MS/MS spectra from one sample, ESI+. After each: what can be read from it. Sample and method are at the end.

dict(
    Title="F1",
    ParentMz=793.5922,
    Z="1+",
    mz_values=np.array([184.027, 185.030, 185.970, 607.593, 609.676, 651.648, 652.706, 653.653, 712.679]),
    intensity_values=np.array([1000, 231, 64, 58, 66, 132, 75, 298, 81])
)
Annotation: Tentative composition C46H83NO7P+. What was isolated is the M+1 isotope of that ion. RT = 3193 s

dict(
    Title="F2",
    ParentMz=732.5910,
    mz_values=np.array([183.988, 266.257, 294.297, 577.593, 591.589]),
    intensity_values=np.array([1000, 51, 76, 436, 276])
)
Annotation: Tentative formulas, best first: C41H83NO7P+ (81% of fragment height). RT = 3401 s

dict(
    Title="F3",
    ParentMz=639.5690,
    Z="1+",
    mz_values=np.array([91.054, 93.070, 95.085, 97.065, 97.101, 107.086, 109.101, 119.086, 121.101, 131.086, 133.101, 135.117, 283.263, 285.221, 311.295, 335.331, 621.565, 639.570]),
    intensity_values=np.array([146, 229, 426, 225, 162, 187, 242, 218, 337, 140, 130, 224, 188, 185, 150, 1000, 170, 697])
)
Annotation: Tentative formulas, best first: C43H75O3+ (96% of fragment height). The first would be C43H74O3 as [M+H]+. If C43H75O3+: main product ions: 335.331 C23H43O+, 311.295 C20H39O2+, 285.221 C20H29O+, 283.263 C18H35O2+, 135.117 C10H15+, 133.101 C10H13+, 131.086 C10H11+, 121.101 C9H13+, 119.086 C9H11+, 109.101 C8H13+, 107.086 C8H11+, 97.101 C7H13+, 97.065 C6H9O+, 95.085 C7H11+, 93.070 C7H9+, 91.054 C7H7+. RT = 3664 s

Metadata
Source: Homo sapiens
MS platform: LTQ Orbitrap Velos
Treatment: icMERS-CoV infection
Time: 7 hours
Method: lipidomics, positive mode
Material: Calu-3 2B4 cells
Dataset: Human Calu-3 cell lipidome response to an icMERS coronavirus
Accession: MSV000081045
